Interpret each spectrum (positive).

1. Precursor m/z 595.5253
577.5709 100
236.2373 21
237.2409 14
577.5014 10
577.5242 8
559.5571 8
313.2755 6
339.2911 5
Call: Tentative composition C37H71O5+. Some main peaks are unassigned, so the spectrum may be mixed. tR 486 s.

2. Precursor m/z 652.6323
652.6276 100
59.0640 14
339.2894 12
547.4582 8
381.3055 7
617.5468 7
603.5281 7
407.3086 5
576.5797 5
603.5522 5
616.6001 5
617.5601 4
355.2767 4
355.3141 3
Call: Reads as inorganic or metal-containing ion. A better scan would help confirm this. tR 486 s.

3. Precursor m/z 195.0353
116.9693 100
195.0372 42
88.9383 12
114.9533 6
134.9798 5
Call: Reads as inorganic or metal-containing ion. tR 485 s.

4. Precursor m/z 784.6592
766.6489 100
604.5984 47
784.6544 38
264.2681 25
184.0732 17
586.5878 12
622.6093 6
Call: Ion formula C46H90NO8+; adduct and structure open. tR 479 s.

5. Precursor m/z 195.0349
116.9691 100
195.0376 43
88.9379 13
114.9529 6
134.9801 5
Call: Reads as inorganic or metal-containing ion. tR 465 s.

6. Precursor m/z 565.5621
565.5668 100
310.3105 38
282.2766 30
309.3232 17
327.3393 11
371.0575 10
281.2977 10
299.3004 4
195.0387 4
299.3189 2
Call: Ion formula C36H73N2O2+; adduct and structure open. A better scan would help confirm this. tR 467 s.

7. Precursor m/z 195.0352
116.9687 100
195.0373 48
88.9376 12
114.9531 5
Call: Reads as inorganic or metal-containing ion. tR 445 s.

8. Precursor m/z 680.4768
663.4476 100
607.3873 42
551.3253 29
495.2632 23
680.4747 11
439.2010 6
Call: Tentative composition C42H67NO4P+. Another ion of the same compound would help confirm this. tR 460 s.

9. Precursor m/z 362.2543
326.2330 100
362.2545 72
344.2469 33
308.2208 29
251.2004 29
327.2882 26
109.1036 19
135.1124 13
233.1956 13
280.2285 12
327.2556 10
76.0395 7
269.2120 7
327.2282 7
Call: Formula candidates: C19H32N5O2+ 0.38. Losses from the precursor: H2O to 344.2469. By mass alone: 135.1124 C5H15N2O2+, 76.0395 C2H6NO2+. tR 491 s.

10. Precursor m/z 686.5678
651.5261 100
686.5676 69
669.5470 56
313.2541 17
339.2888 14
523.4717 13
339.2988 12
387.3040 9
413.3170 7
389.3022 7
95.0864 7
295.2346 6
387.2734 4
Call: Ion formula C43H76NO5+; adduct and structure open. tR 468 s.

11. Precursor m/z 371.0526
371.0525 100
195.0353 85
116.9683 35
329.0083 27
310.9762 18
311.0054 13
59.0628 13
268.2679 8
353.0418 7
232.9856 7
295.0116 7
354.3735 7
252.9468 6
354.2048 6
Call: Reads as metal adduct ion. A better scan would help confirm this. tR 460 s.

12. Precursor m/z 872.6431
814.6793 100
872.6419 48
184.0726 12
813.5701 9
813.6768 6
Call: Tentative composition C50H92NNaO7P+. Some main peaks are unassigned, so the spectrum may be mixed. tR 482 s.

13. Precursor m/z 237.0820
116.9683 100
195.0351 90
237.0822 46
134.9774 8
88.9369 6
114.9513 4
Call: Reads as calcium adduct ion (CaC8H21O3S+). tR 480 s.

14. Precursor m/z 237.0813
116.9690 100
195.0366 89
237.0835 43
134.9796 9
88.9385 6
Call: Reads as calcium adduct ion (CaC8H21O3S+). tR 460 s.

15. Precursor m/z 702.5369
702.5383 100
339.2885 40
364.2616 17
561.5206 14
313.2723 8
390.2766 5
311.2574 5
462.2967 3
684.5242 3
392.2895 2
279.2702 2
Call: Formula candidates: C41H72N3O6+ 0.35. Losses from the precursor: C2H8NO4P to 561.5206. tR 435 s.

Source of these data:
Sample origin: Homo sapiens
Study design: Serum from breast cancer patients was profiled by untargeted metabolomics and lipidomics before and after 3 months of aromatase inhibitor therapy. Half of the patients stopped treatment within 6 months because of arthralgia; the other half stayed on therapy for at least 24 months without significant arthralgia. The aim is to find the effects of therapy and profile changes linked to symptoms.
Clinical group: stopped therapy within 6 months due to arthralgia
Material: serum
Time: 3 months
Method: positive mode
Treatment: aromatase inhibitor therapy
Title: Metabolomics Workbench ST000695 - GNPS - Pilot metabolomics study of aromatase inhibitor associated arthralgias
